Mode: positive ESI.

{"spectrum": "S1", "precursorMz": 340.1026, "mass": [120.0808, 294.0973], "rel": [100.0, 64.2], "ann": ["C8H10N+", "C14H16NO6+ (CH2O2 lost)"]}
Interpretation: The ion is C15H18NO8+. Class: Carboxylic acids and derivatives. Confidence 0.99.

{"spectrum": "S2", "precursorMz": 334.0532, "mass": [334.0534, 160.0368, 197.0057], "rel": [100.0, 43.9, 20.2], "ann": ["C13H13NNaO8+ precursor", "C7H7NNaO2+ (C6H6O6 lost)", "C6H6NaO6+ (C7H7NO2 lost)"]}
Interpretation: C13H13NNaO8+; most likely C13H13NO8 as [M+Na]+. No structure assigned. Class: Benzene and substituted derivatives. This ion alone may not settle the call. Confidence 0.77.

{"spectrum": "S3", "precursorMz": 231.1703, "mass": [72.0808, 231.1704, 86.0964], "rel": [100.0, 40.2, 37.5], "ann": ["C4H10N+ (C7H13NO3 lost)", "C11H23N2O3+ precursor", "C5H12N+ (C6H11NO3 lost)"]}
Interpretation: C11H23N2O3+; most likely C11H22N2O3 as [M+H]+. No structure assigned. Class: Carboxylic acids and derivatives. Confidence 0.99.
Ranked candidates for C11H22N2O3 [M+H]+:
Valylleucine, CC(C)CC(NC(=O)C(N)C(C)C)C(=O)O (8%)
ValylIsoleucine, CCC(C)C(NC(=O)C(N)C(C)C)C(=O)O (5%)
other (87%)

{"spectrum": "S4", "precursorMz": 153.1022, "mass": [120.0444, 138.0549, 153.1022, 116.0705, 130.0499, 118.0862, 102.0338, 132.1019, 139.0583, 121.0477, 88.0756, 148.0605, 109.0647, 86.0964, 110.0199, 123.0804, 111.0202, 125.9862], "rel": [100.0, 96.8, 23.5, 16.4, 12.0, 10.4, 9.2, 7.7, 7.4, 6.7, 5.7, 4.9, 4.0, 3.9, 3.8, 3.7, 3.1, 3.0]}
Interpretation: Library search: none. Formula: undetermined.

{"spectrum": "S5", "precursorMz": 208.0968, "mass": [120.0808, 166.0862, 162.0913], "rel": [100.0, 19.0, 11.4], "ann": ["C8H10N+ phenylalanine immonium", "C9H12NO2+ (C2H2O lost)", "C10H12NO+ (CH2O2 lost)"]}
Interpretation: [M+H]+ of C11H13NO3: N-acetylphenylalanine, CC(=O)NC(Cc1ccccc1)C(=O)O. Class: Carboxylic acids and derivatives. Confidence 0.92.
Ranked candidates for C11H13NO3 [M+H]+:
N-acetylphenylalanine, CC(=O)NC(Cc1ccccc1)C(=O)O (92%)
other (8%)

{"spectrum": "S6", "precursorMz": 405.1865, "mass": [260.1128, 288.1076, 86.0964], "rel": [100.0, 79.1, 62.0], "ann": ["C11H18NO6+ (C6H11NO3 lost)", "C12H18NO7+ (C5H11NO2 lost)", "C5H12N+"]}
Interpretation: C17H29N2O9+; most likely C17H28N2O9 as [M+H]+. No structure assigned. This scan alone may not settle the call. Confidence 0.93.

{"spectrum": "S7", "precursorMz": 245.1859, "mass": [86.0964, 69.0699, 245.1862], "rel": [100.0, 10.5, 6.6], "ann": ["C5H12N+ (C7H13NO3 lost)", "C5H9+ (C7H16N2O3 lost)", "C12H25N2O3+ precursor"]}
Interpretation: [M+H]+ of C12H24N2O3; a weak lead is H-Leu-Ile-OH, CCC(C)C(NC(=O)C(N)CC(C)C)C(=O)O or something close to it. Confidence 0.52.
Ranked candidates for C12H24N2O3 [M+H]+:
Isoleucylisoleucine, CCC(C)C(N)C(=O)NC(C(=O)O)C(C)CC (6%)
Leucylleucine, CC(C)CC(N)C(=O)NC(CC(C)C)C(=O)O (5%)
H-Leu-Ile-OH, CCC(C)C(NC(=O)C(N)CC(C)C)C(=O)O (5%)
H-Ile-Leu-OH, CCC(C)C(N)C(=O)NC(CC(C)C)C(=O)O (4%)
other (80%)

{"spectrum": "S8", "precursorMz": 182.1903, "mass": [182.1905, 100.1121, 83.0855], "rel": [100.0, 8.4, 6.1], "ann": ["C12H24N+ precursor", "C6H14N+ (C6H10 lost)", "C6H11+ (C6H13N lost)"]}
Interpretation: The ion is C12H24N+. Confidence 1.00.

{"spectrum": "S9", "precursorMz": 274.1648, "mass": [113.0597, 239.1277], "rel": [100.0, 88.1], "ann": ["C6H9O2+ (C7H15NO3 lost)", "C13H19O4+ (H2O + NH3 lost)"]}
Interpretation: The ion is C13H24NO5+. This scan alone may not settle the call. Confidence 0.97.

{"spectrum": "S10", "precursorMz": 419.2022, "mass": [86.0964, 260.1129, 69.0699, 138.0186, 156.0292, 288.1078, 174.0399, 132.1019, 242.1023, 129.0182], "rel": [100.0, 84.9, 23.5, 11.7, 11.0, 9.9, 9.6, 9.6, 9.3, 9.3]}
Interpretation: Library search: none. Candidate ion formulas, none certain: C18H31N2O9+, score 0.80. Assuming C18H31N2O9+: peaks explained: 288.1078 C12H18NO7+, 260.1129 C11H18NO6+, 242.1023 C11H16NO5+, 174.0399 C6H8NO5+, 156.0292 C6H6NO4+, 138.0186 C6H4NO3+, 132.1019 C6H14NO2+, 129.0182 C5H5O4+, 86.0964 C5H12N+, 69.0699 C5H9+.

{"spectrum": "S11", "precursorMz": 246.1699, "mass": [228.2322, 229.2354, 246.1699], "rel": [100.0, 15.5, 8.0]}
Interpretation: The ion is C12H24NO4+. This scan alone may not settle the call. Much of the strong signal is not assigned to this ion.

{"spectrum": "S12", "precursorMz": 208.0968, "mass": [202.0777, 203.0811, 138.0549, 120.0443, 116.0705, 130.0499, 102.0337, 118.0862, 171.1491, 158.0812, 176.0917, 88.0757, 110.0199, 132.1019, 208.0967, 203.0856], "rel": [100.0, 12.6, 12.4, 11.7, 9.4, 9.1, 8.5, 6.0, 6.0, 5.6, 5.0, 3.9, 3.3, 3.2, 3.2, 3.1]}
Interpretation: The ion is C11H14NO3+. This scan alone may not settle the call. Much of the strong signal is not assigned to this ion.

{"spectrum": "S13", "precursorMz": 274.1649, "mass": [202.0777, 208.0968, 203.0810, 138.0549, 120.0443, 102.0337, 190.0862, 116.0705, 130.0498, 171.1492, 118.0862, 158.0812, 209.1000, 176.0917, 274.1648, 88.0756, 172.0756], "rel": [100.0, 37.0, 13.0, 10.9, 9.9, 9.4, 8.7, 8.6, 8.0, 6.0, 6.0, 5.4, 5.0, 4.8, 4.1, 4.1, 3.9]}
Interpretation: The ion is C13H24NO5+. This scan alone may not settle the call. Much of the strong signal is not assigned to this ion.

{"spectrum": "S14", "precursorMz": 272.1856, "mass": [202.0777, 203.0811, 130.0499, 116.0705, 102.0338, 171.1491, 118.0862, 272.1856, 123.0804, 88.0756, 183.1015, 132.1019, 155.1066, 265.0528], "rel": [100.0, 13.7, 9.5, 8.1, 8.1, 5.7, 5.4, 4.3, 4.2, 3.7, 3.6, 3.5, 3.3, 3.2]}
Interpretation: Best ion formula, uncertain: C14H26NO4+. This spectrum alone may not be enough to confirm it. Much of the strong signal is not assigned to this ion.

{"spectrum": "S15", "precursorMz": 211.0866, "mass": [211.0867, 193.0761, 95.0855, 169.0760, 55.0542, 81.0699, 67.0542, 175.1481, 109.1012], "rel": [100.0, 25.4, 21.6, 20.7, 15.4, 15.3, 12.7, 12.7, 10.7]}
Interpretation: Tentatively 1-acetyl beta carboline, CC(=O)c1nccc2c1[nH]c1ccccc12 (C13H10N2O, [M+H]+).

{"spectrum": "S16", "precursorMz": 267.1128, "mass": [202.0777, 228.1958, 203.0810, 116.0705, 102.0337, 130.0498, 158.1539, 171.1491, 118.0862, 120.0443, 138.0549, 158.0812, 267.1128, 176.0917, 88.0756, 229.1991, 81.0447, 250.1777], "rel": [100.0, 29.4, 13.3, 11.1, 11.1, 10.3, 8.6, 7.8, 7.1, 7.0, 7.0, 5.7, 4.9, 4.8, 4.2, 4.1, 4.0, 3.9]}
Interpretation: Best ion formula, uncertain: C16H15N2O2+.

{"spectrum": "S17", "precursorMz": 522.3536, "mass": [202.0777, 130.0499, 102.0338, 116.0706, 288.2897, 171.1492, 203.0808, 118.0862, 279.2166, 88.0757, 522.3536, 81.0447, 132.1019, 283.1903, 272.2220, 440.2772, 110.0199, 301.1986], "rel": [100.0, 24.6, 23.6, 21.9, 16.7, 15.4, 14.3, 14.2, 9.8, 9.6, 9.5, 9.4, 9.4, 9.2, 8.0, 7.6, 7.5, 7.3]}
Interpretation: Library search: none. Formula: undetermined. By mass alone: 171.1492 C9H19N2O+, 132.1019 C6H14NO2+, 130.0499 C5H8NO3+, 118.0862 C5H12NO2+, 116.0706 C5H10NO2+, 102.0338 C7H4N+, 88.0757 C4H10NO+, 81.0447 C4H5N2+.

{"spectrum": "S18", "precursorMz": 244.1907, "mass": [118.0862, 72.0807], "rel": [100.0, 85.1], "ann": ["C5H12NO2+ (C8H14O lost)", "C4H10N+ (C9H16O3 lost)"]}
Interpretation: C13H26NO3+; most likely C13H25NO3 as [M+H]+. No structure assigned. Class: Carboxylic acids and derivatives. Confidence 0.99.
Ranked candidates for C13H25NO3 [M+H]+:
2-(octanoylamino)pentanoic acid, CCCCCCCC(=O)NC(CCC)C(=O)O (43%)
Val-C8:0, CCCCCCCC(=O)NC(C(=O)O)C(C)C (11%)
other (46%)

{"spectrum": "S19", "precursorMz": 387.1801, "mass": [105.0699, 387.1800], "rel": [100.0, 12.7], "ann": ["C8H9+", "C22H27O6+ precursor"]}
Interpretation: The ion is C22H27O6+. Confidence 0.98.
Ranked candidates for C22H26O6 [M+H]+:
Cc1ccc(C2OC3COC(c4ccc(C)cc4)OC3C(C(O)CO)O2)cc1 (35%)
other (65%)

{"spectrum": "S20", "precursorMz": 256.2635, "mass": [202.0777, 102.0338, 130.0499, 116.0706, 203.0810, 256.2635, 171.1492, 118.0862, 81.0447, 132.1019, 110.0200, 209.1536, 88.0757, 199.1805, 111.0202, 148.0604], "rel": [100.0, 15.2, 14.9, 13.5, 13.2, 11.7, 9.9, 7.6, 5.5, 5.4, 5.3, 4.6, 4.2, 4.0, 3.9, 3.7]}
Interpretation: The ion is C16H34NO+. This scan alone may not settle the call. Much of the strong signal is not assigned to this ion.

{"spectrum": "S21", "precursorMz": 356.1028, "mass": [310.0975, 356.1029, 282.1026, 328.1081, 255.0916, 281.0946], "rel": [100.0, 85.7, 53.2, 11.6, 10.3, 10.0], "ann": ["C20H12N3O+ (CH2O2 lost)", "C21H14N3O3+ precursor", "C19H12N3+ (C2H2O3 lost)", "C20H14N3O2+ (CO lost)", "C18H11N2+ (C3H3NO3 lost)", ""]}
Interpretation: [M+H]+ of C21H13N3O3, probably Pityriacitrin B, O=C(O)c1cc2c([nH]c3ccccc32)c(C(=O)c2c[nH]c3ccccc23)n1. Class: Harmala alkaloids. Confidence 0.73.
Ranked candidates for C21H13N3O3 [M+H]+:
Pityriacitrin B, O=C(O)c1cc2c([nH]c3ccccc32)c(C(=O)c2c[nH]c3ccccc23)n1 (73%)
other (27%)

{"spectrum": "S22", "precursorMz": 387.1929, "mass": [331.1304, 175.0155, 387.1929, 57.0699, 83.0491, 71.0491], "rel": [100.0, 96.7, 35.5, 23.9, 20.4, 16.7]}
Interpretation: Best ion formula, uncertain: C21H27N2O5+.

{"spectrum": "S23", "precursorMz": 312.1131, "mass": [312.1134, 185.0710, 213.0660], "rel": [100.0, 41.7, 17.1], "ann": ["C20H14N3O+ precursor", "C11H9N2O+ (C9H5N lost)", ""]}
Interpretation: C20H14N3O+; most likely C20H13N3O as [M+H]+. No structure assigned. Confidence 0.99.
Ranked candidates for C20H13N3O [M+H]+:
(1H-Indol-3-yl)(9H-pyrido[3,4-b]indol-1-yl)methanone, O=C(c1c[nH]c2ccccc12)c1nccc2c1[nH]c1ccccc12 (16%)
Marinoquinoline F, O=C(c1c[nH]c2ccccc12)c1nc2ccccc2c2cc[nH]c12 (10%)
other (74%)

{"spectrum": "S24", "precursorMz": 330.3002, "mass": [74.0601, 330.3002, 60.0444], "rel": [100.0, 84.9, 7.7], "ann": ["C3H8NO+", "C19H40NO3+ precursor", "C2H6NO+"]}
Interpretation: The ion is C19H40NO3+. Confidence 0.99.

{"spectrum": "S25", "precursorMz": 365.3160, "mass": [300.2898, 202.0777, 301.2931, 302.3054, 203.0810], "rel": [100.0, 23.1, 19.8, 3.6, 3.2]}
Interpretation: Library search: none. Candidate ion formulas, none certain: C22H41N2O2+, score 0.27.
